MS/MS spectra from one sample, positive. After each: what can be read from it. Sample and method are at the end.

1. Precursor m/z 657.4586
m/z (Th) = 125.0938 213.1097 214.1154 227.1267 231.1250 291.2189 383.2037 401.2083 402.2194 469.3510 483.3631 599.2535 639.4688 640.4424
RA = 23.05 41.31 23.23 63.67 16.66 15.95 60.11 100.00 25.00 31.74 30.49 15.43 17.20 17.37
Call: Composition C36H65O10+; not identified further. This scan alone may not settle the call. Some main peaks are unassigned, so the spectrum may be mixed. Observed at 8.0 min.

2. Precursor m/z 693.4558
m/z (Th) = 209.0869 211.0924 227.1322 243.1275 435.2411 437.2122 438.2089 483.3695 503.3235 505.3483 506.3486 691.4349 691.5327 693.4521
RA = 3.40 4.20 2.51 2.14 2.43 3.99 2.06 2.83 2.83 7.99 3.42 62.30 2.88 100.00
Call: Composition C37H66NaO10+; not identified further. This scan alone may not settle the call. Observed at 8.1 min.

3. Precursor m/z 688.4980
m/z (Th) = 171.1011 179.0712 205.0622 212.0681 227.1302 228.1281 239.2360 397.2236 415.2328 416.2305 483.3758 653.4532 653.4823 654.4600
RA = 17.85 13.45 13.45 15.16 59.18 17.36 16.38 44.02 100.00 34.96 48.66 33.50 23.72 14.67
assignment = [C9H15O3+] [C10H11O3+] - [C10H12O5+•] [C15H17NO+•] - [C16H31O+] - [C21H35O8+] [C20H34NO8+] - - [C37H67NO8+•] [C36H64NO9+ (CH6O lost)]
Call: Composition C37H70NO10+; not identified further. This scan alone may not settle the call. Estimated probability 0.91. Observed at 8.1 min.

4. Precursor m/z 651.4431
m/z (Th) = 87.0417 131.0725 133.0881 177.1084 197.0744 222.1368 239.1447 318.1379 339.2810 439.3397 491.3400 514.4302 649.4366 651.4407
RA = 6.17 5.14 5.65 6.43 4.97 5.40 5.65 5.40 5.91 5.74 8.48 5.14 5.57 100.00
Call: Tentative composition C35H64NaO9+. Another ion of the same compound would help confirm this. Observed at 8.0 min.

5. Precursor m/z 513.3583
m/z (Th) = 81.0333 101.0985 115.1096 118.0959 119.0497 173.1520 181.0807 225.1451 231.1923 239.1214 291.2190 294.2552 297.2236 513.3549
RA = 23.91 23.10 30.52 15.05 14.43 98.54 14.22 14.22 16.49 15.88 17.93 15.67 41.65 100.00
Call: Tentative composition C32H49O5+. This scan alone may not settle the call. Observed at 8.0 min.

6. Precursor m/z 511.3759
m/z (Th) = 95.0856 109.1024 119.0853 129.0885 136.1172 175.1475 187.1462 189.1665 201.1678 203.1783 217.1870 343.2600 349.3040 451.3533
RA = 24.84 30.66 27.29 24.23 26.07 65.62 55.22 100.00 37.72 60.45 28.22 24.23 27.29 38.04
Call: Composition C33H51O4+; not identified further. Some main peaks are unassigned, so the spectrum may be mixed. Observed at 7.9 min.

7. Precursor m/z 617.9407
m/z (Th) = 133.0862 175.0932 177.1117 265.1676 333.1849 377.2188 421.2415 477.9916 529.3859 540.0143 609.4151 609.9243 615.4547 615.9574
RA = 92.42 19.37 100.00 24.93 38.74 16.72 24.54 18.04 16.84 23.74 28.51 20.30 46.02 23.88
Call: No confident formula. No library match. Observed at 8.1 min.

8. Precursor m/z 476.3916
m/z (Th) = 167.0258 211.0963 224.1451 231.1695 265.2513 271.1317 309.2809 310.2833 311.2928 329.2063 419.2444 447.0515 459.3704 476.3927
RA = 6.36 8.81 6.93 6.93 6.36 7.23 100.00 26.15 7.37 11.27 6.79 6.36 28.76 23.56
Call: Composition C26H54NO6+; not identified further. Some main peaks are unassigned, so the spectrum may be mixed. Observed at 7.9 min.

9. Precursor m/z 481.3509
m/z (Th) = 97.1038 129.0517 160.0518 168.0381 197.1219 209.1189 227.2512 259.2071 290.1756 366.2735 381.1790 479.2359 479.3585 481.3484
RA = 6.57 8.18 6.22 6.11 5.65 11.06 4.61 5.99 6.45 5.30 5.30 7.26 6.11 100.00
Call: Composition C26H50NaO6+; not identified further. Another ion of the same compound would help confirm this. Observed at 7.9 min.

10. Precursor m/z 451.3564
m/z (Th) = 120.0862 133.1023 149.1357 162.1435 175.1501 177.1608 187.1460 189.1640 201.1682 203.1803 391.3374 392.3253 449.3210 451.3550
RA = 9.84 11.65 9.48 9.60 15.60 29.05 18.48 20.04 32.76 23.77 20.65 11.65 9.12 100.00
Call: Composition C31H47O2+; not identified further. Observed at 7.9 min.

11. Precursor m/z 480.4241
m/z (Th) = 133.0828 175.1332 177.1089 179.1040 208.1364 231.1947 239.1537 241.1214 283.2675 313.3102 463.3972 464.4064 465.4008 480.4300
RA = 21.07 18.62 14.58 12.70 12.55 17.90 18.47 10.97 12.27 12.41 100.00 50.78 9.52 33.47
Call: Composition C26H58NO6+; not identified further. This scan alone may not settle the call. Observed at 7.8 min.

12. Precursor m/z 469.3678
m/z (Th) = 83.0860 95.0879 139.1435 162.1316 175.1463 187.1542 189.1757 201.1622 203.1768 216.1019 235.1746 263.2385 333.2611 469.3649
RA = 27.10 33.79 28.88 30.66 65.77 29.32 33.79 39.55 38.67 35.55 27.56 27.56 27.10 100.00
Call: Tentative composition C31H49O3+. Some main peaks are unassigned, so the spectrum may be mixed. Observed at 7.9 min.

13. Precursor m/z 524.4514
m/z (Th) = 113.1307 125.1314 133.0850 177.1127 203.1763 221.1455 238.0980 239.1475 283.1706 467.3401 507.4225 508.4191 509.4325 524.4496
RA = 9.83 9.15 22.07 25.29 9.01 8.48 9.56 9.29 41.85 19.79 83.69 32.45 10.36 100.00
assignment = - [C9H17+] - - - - - [C10H23O6+] - - [C28H59O7+ (NH3 lost)] [C27H58NO7+ (CH4 lost)] - [C28H62NO7+ precursor]
Call: Tentative composition C28H62NO7+. Estimated probability 0.68. Observed at 7.8 min.

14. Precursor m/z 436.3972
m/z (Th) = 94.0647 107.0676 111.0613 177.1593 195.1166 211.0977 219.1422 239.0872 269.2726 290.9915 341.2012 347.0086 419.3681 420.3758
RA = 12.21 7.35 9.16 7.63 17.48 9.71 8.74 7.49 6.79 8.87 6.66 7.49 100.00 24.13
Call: Composition C24H54NO5+; not identified further. This scan alone may not settle the call. Observed at 7.9 min.

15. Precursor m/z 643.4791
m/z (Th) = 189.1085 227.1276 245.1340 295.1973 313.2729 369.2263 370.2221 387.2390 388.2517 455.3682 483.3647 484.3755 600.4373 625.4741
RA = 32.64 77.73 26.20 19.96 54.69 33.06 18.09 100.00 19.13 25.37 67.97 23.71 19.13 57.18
assignment = - [C12H19O4+] [C19H17+] - [C19H37O3+] [C20H33O6+] - [C20H35O7+] - - [C28H51O6+ (C8H16O3 lost)] - - -
Call: Tentative composition C36H67O9+. Observed at 8.2 min.

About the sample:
Organism: Homo sapiens
Instrument: maXis
Preparation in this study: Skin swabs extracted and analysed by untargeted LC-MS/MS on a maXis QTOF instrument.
Clinical group: psoriasis
Material: skin swab
Dataset: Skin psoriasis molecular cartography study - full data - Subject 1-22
Keywords: Skin, Psoriasis
Repository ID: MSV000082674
